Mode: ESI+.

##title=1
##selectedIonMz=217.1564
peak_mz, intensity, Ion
83.050, 5, C5H7O+
86.096, 15, C5H12N+
100.076, 15, C5H10NO+
101.107, 7, C5H13N2+
110.065, 6, 
130.086, 6, C6H12NO2+ (loss of C4H9NO)
154.125, 29, C9H16NO+ (loss of CH5NO2)
155.125, 8, 
156.068, 9, 
172.137, 9, 
173.131, 6, C8H17N2O2+ (loss of C2H4O)
194.033, 5, 
195.115, 5, 
198.115, 7, 
199.081, 12, 
200.084, 8, 
200.131, 91, C10H18NO3+ (loss of NH3)
201.135, 5, 
202.144, 9, 
212.028, 7, 
215.115, 5, 
217.159, 100, 
Annotation: Ion C10H21N2O3+, likely [M+H]+ of C10H20N2O3; structure open. Class: Carboxylic acids and derivatives. (p = 0.83). tR 1.6 min.

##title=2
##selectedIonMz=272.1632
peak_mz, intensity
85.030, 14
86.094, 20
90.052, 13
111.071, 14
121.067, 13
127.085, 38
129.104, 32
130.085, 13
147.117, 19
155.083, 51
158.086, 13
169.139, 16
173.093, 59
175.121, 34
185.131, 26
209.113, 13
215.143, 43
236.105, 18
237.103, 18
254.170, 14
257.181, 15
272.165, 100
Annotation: Best ion formula, uncertain: C12H22N3O4+. This scan alone may not settle the call. tR 1.6 min.

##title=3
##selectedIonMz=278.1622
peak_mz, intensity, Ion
81.035, 7, C5H5O+
84.044, 8, C4H6NO+
98.060, 9, C5H8NO+
116.072, 10, C5H10NO2+
120.083, 23, C8H10N+
132.097, 8, 
136.076, 29, C8H10NO+
144.084, 11, 
145.075, 11, 
155.082, 7, 
214.147, 26, C11H20NO3+ (loss of CH2O2 + H2O)
215.147, 8, 
216.110, 12, 
232.155, 10, C11H22NO4+ (loss of CH2O2)
234.113, 26, 
242.139, 30, C12H20NO4+ (loss of 2 H2O)
250.126, 8, 
260.153, 100, C12H22NO5+ (loss of H2O)
261.157, 15, 
262.106, 25, 
276.161, 7, 
278.159, 32, precursor
Annotation: Best ion formula, uncertain: C12H24NO6+. This scan alone may not settle the call. (p = 0.75). tR 1.6 min.
Structure candidates for C12H23NO6 [M+H]+, most likely first: O=C(O)CCCCCN1CC(O)C(O)C(O)C1CO 7%; CC(C)(CNC(=O)C(O)C(C)(C)CO)C(O)C(=O)O 5%; something else 88%

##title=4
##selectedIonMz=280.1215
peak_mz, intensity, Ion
84.082, 13, C5H10N+
116.071, 29, C5H10NO2+
120.082, 34, C8H10N+
130.067, 14, C9H8N+
131.065, 21, 
132.081, 11, C9H10N+
136.062, 17, C4H10NO4+
136.078, 45, C8H10NO+
140.073, 19, C7H10NO2+
144.080, 18, C10H10N+
145.074, 13, 
156.080, 14, C11H10N+
214.146, 36, 
215.146, 16, 
216.102, 22, C13H14NO2+ (loss of CH2O2 + H2O)
234.116, 65, C13H16NO3+ (loss of CH2O2)
242.141, 12, 
260.152, 35, 
261.153, 25, 
262.107, 55, C14H16NO4+ (loss of H2O)
262.137, 12, 
280.120, 100, precursor
Annotation: The ion is C14H18NO5+. This scan alone may not settle the call. (p = 0.91). tR 1.6 min.

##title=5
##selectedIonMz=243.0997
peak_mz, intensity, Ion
84.079, 5, C5H10N+
86.097, 12, C5H12N+
110.022, 3, 
110.069, 5, 
112.085, 4, 
117.056, 12, C5H9O3+
127.052, 100, C5H7N2O2+
128.053, 4, 
129.104, 18, C6H13N2O+
133.086, 3, 
152.072, 4, 
167.068, 3, 
179.096, 3, 
180.066, 4, 
186.101, 3, 
198.132, 5, 
199.106, 3, 
205.048, 3, 
206.264, 3, 
225.129, 6, 
226.132, 3, 
233.076, 3, 
Annotation: [M+H]+ of C10H14N2O5; a weak lead is Thymidine, Cc1cn(C2CC(O)C(CO)O2)c(=O)[nH]c1=O or something close to it. (p = 0.52). tR 1.6 min.
Structure candidates for C10H14N2O5 [M+H]+, most likely first: Thymidine, Cc1cn(C2CC(O)C(CO)O2)c(=O)[nH]c1=O 34%; Cc1cn(C2OCC(O)C2CO)c(=O)nc1O 4%; something else 62%

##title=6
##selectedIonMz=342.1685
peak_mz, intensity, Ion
86.095, 21, C5H12N+
110.070, 37, 
116.071, 44, C5H10NO2+
141.105, 16, 
147.080, 20, 
156.079, 17, C6H10N3O2+
164.048, 18, 
169.138, 17, 
197.129, 18, C10H17N2O2+
199.108, 29, C9H15N2O3+
209.099, 18, 
212.103, 19, C9H14N3O3+
215.142, 22, C10H19N2O3+
227.104, 79, C10H15N2O4+
229.120, 16, C10H17N2O4+
244.132, 53, C10H18N3O4+ (loss of C5H6O2)
269.157, 16, 
271.155, 36, C14H23O5+ (loss of CHN3O)
324.112, 19, 
340.144, 21, 
340.188, 20, 
342.167, 100, precursor
Annotation: Best ion formula, uncertain: C15H24N3O6+. This scan alone may not settle the call. (p = 0.66). tR 1.6 min.

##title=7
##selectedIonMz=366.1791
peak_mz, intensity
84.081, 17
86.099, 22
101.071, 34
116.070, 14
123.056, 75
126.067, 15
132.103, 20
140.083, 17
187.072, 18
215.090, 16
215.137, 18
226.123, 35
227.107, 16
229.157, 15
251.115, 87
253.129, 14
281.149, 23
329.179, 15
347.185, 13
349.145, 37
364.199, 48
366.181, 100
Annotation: By mass alone: 116.070 C5H10NO2+, 101.071 C4H9N2O+, 86.099 C5H12N+, 84.081 C5H10N+. Often a marker: 86.099 (leucine or isoleucine immonium), 84.081 (lysine or pipecolate immonium); isomers are possible. tR 1.6 min.

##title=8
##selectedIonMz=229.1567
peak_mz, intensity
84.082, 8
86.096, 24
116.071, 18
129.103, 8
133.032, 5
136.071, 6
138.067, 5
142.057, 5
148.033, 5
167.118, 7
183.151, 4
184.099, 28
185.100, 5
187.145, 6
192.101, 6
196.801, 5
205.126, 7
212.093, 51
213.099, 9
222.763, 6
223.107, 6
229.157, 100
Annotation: The ion is C11H21N2O3+. This scan alone may not settle the call. tR 1.6 min.

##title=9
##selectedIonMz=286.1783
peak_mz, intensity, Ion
86.096, 26, C5H12N+
98.064, 10, 
110.071, 20, C5H8N3+
112.050, 11, C4H6N3O+
116.070, 21, C5H10NO2+
120.082, 10, C8H10N+
129.104, 18, C6H13N2O+
141.105, 24, 
142.089, 15, 
147.115, 14, C6H15N2O2+
154.063, 28, C6H8N3O2+
169.099, 17, C8H13N2O2+
173.096, 14, 
187.108, 23, C8H15N2O3+ (loss of C5H9NO)
213.162, 16, C11H21N2O2+ (loss of C2H3NO2)
215.141, 57, C10H19N2O3+ (loss of C3H5NO)
216.143, 24, 
244.169, 13, C11H22N3O3+ (loss of C2H2O)
257.247, 47, 
268.126, 13, 
269.149, 14, C13H21N2O4+ (loss of NH3)
286.177, 100, precursor
Annotation: [M+H]+ of C13H23N3O4; a weak lead is Ala-Pro-Val, CC(N)C(=O)N1CCCC1C(=O)NC(C(=O)O)C(C)C or something close to it. Class: Carboxylic acids and derivatives. This scan alone may not settle the call. (p = 0.58). tR 1.7 min.
Structure candidates for C13H23N3O4 [M+H]+, most likely first: Ala-Pro-Val, CC(N)C(=O)N1CCCC1C(=O)NC(C(=O)O)C(C)C 58%; something else 42%

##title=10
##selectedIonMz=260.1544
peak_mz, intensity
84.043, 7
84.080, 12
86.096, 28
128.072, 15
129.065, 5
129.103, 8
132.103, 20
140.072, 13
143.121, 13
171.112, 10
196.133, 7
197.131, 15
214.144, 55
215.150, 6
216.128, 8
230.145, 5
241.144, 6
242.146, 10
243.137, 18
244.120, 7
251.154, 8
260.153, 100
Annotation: Precursor loses H2O to 242.146. By mass alone: 86.096 C5H12N+, 84.080 C5H10N+. Often a marker: 86.096 (leucine or isoleucine immonium), 84.080 (lysine or pipecolate immonium); isomers are possible. tR 1.7 min.

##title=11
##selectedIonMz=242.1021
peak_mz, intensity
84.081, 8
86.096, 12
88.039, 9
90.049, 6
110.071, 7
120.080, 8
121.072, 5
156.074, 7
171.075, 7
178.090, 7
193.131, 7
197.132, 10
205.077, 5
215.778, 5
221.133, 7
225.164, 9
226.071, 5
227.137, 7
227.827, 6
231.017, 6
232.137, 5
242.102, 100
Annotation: The ion is C9H17NNaO5+. This ion alone may not settle the call. tR 1.7 min.

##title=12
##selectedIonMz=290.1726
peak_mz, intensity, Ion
86.096, 100, C5H12N+
87.098, 19, 
120.070, 20, 
127.088, 23, C6H11N2O+
130.085, 18, 
131.079, 22, 
132.103, 32, C6H14NO2+
136.070, 20, 
143.119, 17, C7H15N2O+
152.057, 34, C4H10NO5+
159.075, 18, 
160.080, 26, 
173.130, 20, C8H17N2O2+
175.123, 26, C11H15N2+
187.139, 21, 
201.124, 17, C9H17N2O3+ (loss of C3H7NO2)
213.161, 18, C11H21N2O2+ (loss of CH3NO3)
214.166, 20, 
272.162, 38, C12H22N3O4+ (loss of H2O)
275.201, 17, 
288.125, 17, 
288.202, 17, 
Annotation: Best ion formula, uncertain: C12H24N3O5+. (p = 0.55). tR 1.7 min.
Structure candidates for C12H23N3O5 [M+H]+, most likely first: Leu-Gly-Thr, CC(C)CC(N)C(=O)NCC(=O)NC(C(=O)O)C(C)O 14%; Ile-Gly-Thr, CCC(C)C(N)C(=O)NCC(=O)NC(C(=O)O)C(C)O 6%; Thr-Gly-Ile, CCC(C)C(NC(=O)CNC(=O)C(N)C(C)O)C(=O)O 4%; something else 76%

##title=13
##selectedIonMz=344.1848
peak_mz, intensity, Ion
86.096, 22, C5H12N+
102.054, 22, C4H8NO2+
110.072, 21, C5H8N3+
116.070, 52, C5H10NO2+
118.087, 37, C5H12NO2+
129.104, 25, C6H13N2O+
136.076, 25, C8H10NO+
141.105, 20, C7H13N2O+
181.099, 26, C9H13N2O2+
187.110, 21, C8H15N2O3+
199.095, 29, C5H15N2O6+
201.126, 37, C9H17N2O3+
209.098, 22, 
213.165, 21, 
215.141, 41, C10H19N2O3+
229.119, 56, C10H17N2O4+
230.112, 41, C9H16N3O4+
326.167, 29, 
329.177, 19, 
342.155, 64, 
342.207, 100, 
344.185, 50, precursor
Annotation: Ion C15H26N3O6+, likely [M+H]+ of C15H25N3O6; structure open. This scan alone may not settle the call. (p = 0.91). tR 1.7 min.
Structure candidates for C15H25N3O6 [M+H]+, most likely first: Glu-Val-Pro, CC(C)C(NC(=O)C(N)CCC(=O)O)C(=O)N1CCCC1C(=O)O 18%; something else 82%

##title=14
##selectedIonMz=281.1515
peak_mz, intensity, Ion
84.081, 11, C5H10N+
86.097, 12, C5H12N+
87.055, 7, C3H7N2O+
116.057, 8, 
120.081, 7, C8H10N+
129.102, 19, C6H13N2O+
130.082, 13, 
130.100, 9, 
136.078, 100, C8H10NO+
137.079, 21, 
147.112, 7, C6H15N2O2+
162.050, 7, 
166.087, 10, C9H12NO2+
177.102, 11, C10H13N2O+
188.111, 14, 
223.114, 12, 
244.173, 8, 
260.208, 7, 
263.110, 10, 
271.176, 10, 
279.141, 8, 
281.151, 37, precursor
Annotation: Ion C14H21N2O4+, likely [M+H]+ of C14H20N2O4; structure open. Class: Carboxylic acids and derivatives. (p = 0.84). tR 1.7 min.
Structure candidates for C14H20N2O4 [M+H]+, most likely first: Tyrosyl-Valine, CC(C)C(NC(=O)C(N)Cc1ccc(O)cc1)C(=O)O 14%; CCCC(NC(=O)C(N)Cc1ccc(O)cc1)C(=O)O (in silico) 4%; something else 82%

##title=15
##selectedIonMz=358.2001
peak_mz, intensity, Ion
84.082, 11, C5H10N+
86.096, 16, C5H12N+
102.055, 12, C4H8NO2+
114.092, 18, C6H12NO+
116.073, 30, C5H10NO2+
129.103, 17, C6H13N2O+
132.105, 8, 
147.079, 8, 
147.115, 8, C6H15N2O2+
187.111, 15, 
201.108, 8, 
211.148, 9, 
215.142, 18, 
225.126, 13, C11H17N2O3+
226.114, 19, 
227.108, 10, C15H15O2+
243.137, 63, C11H19N2O4+
244.136, 23, C15H18NO2+
356.115, 8, 
356.189, 11, 
356.209, 12, 
358.200, 100, precursor
Annotation: Ion C16H28N3O6+, likely [M+H]+ of C16H27N3O6; structure open. Class: Carboxylic acids and derivatives. This scan alone may not settle the call. (p = 0.89). tR 1.7 min.
Structure candidates for C16H27N3O6 [M+H]+, most likely first: NCCCCCC(=O)NC(CCC(=O)O)C(=O)N1CCCC1C(=O)O (in silico) 13%; something else 87%

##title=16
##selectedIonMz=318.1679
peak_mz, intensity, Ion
84.081, 21, C5H10N+
86.097, 95, C5H12N+
110.071, 19, C5H8N3+
116.071, 50, C5H10NO2+
132.102, 67, C6H14NO2+
141.068, 38, C6H9N2O2+
158.094, 31, C6H12N3O2+
159.077, 60, C6H11N2O3+
161.097, 40, C11H13O+
173.132, 27, 
186.087, 22, C7H12N3O3+
187.072, 100, C7H11N2O4+
189.090, 30, C7H13N2O4+
189.124, 32, C8H17N2O3+
201.127, 35, 
203.100, 19, 
215.143, 23, C10H19N2O3+
229.122, 28, 
233.151, 22, C10H21N2O4+ (loss of C3H3NO2)
243.132, 21, 
316.193, 58, 
318.170, 80, precursor
Annotation: Ion C13H24N3O6+, likely [M+H]+ of C13H23N3O6; structure open. This scan alone may not settle the call. (p = 0.90). tR 1.8 min.

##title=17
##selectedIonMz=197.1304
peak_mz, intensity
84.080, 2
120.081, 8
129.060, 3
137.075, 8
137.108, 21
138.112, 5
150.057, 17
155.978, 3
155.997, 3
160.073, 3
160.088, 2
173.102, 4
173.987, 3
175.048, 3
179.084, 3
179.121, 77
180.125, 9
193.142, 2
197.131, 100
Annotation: The ion is C10H17N2O2+. This scan alone may not settle the call. tR 1.8 min.

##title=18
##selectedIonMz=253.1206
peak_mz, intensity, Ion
84.082, 13, C5H10N+
86.095, 26, C5H12N+
87.055, 5, C3H7N2O+
102.056, 4, C4H8NO2+
120.081, 55, C8H10N+
121.084, 8, 
129.106, 7, 
130.089, 5, C6H12NO2+
147.112, 5, 
149.066, 4, 
166.087, 47, C9H12NO2+ (loss of C3H5NO2)
167.091, 9, 
175.116, 4, 
192.108, 4, 
206.092, 3, 
206.122, 4, 
207.115, 19, C11H15N2O2+ (loss of CH2O2)
234.113, 3, 
235.111, 17, C12H15N2O3+ (loss of H2O)
237.125, 5, 
239.150, 4, 
253.121, 100, precursor
Annotation: Likely Ser-phe, NC(CO)C(=O)NC(Cc1ccccc1)C(=O)O or a close isomer (C12H16N2O4, [M+H]+). Class: Carboxylic acids and derivatives. (p = 0.71). tR 1.8 min.
Structure candidates for C12H16N2O4 [M+H]+, most likely first: Ser-phe, NC(CO)C(=O)NC(Cc1ccccc1)C(=O)O 71%; something else 29%

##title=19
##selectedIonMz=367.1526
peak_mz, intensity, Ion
84.082, 15, C5H10N+
86.097, 12, C5H12N+
120.082, 13, C8H10N+
129.103, 16, C6H13N2O+
130.064, 18, C9H8N+
144.083, 13, C10H10N+
146.062, 33, C9H8NO+
156.083, 25, C11H10N+
178.136, 16, 
188.073, 63, C11H10NO2+
189.076, 11, 
218.069, 13, C8H12NO6+
220.081, 11, C8H14NO6+
229.100, 48, C13H13N2O2+
251.149, 11, 
276.126, 17, C15H18NO4+ (loss of C2H5NO3)
332.115, 29, C17H18NO6+ (loss of H2O + NH3)
349.141, 100, C17H21N2O6+ (loss of H2O)
350.146, 31, 
359.193, 12, 
365.194, 15, 
367.150, 52, precursor
Annotation: Likely 1-beta-D-Glucopyranosyl-L-tryptophan, NC(Cc1cn(C2OC(CO)C(O)C(O)C2O)c2ccccc12)C(=O)O or a close isomer (C17H22N2O7, [M+H]+). (p = 0.71). tR 1.8 min.
Structure candidates for C17H22N2O7 [M+H]+, most likely first: 1-beta-D-Glucopyranosyl-L-tryptophan, NC(Cc1cn(C2OC(CO)C(O)C(O)C2O)c2ccccc12)C(=O)O 18%; Tryptophan 2-C-mannoside, NC(Cc1c(C2OC(CO)C(O)C(O)C2O)[nH]c2ccccc12)C(=O)O 11%; something else 71%

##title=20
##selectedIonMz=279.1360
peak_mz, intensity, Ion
84.083, 7, C5H10N+
86.096, 13, C5H12N+
91.054, 7, C7H7+
102.055, 7, C4H8NO2+
104.053, 5, 
116.072, 46, C5H10NO2+
117.076, 7, 
119.049, 5, C8H7O+
120.083, 15, C8H10N+
129.103, 20, C6H13N2O+
136.077, 100, C8H10NO+
138.065, 5, 
143.119, 5, C7H15N2O+
166.085, 11, C9H12NO2+
175.071, 7, C6H11N2O4+
175.121, 6, 
177.102, 5, C10H13N2O+
221.131, 5, C12H17N2O2+ (loss of C2H2O2)
263.107, 12, C13H15N2O4+ (loss of CH4)
269.156, 6, 
270.165, 10, 
279.137, 72, precursor
Annotation: Ion C14H19N2O4+, likely [M+H]+ of C14H18N2O4; structure open. Class: Carboxylic acids and derivatives. (p = 0.83). tR 1.8 min.
Structure candidates for C14H18N2O4 [M+H]+, most likely first: tyrosyl-proline, NC(Cc1ccc(O)cc1)C(=O)N1CCCC1C(=O)O 14%; something else 86%

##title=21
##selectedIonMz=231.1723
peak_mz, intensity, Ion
84.082, 4, C5H10N+
86.096, 35, C5H12N+
87.100, 3, 
110.072, 2, 
114.091, 3, C6H12NO+
116.069, 5, C5H10NO2+
117.074, 2, 
118.086, 5, C5H12NO2+
129.102, 2, C6H13N2O+
130.089, 4, 
132.105, 9, 
147.113, 3, C6H15N2O2+ (loss of C5H8O)
184.101, 5, 
185.105, 3, 
185.165, 5, C10H21N2O+ (loss of CH2O2)
186.119, 4, 
187.124, 2, 
188.076, 2, 
212.092, 6, 
213.162, 4, C11H21N2O2+ (loss of H2O)
215.122, 14, 
231.172, 100, precursor
Annotation: Ion C11H23N2O3+, likely [M+H]+ of C11H22N2O3; structure open. (p = 0.81). tR 1.8 min.

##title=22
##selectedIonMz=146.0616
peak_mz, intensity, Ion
84.081, 4, 
91.050, 4, 
99.045, 2, 
102.059, 3, 
102.082, 2, 
116.053, 2, 
117.058, 3, 
118.066, 61, C8H8N+ (loss of CO)
119.069, 4, 
134.996, 2, 
146.061, 100, precursor
Annotation: The ion is C9H8NO+. This scan alone may not settle the call. (p = 0.98). tR 1.8 min.

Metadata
Sample origin: Mus musculus
Mass spectrometer: maXis
Sample: health: NASH, HCC, CD8KO; antibiotics: none; method: reverse phase C18, ESI positive, maXis Impact HD; treatment: high-fat diet; material: feces; extract: ethanol-water (9:1); genotype: Cd8a knockout; strain: C57Bl/6; time: 11 months
Dataset: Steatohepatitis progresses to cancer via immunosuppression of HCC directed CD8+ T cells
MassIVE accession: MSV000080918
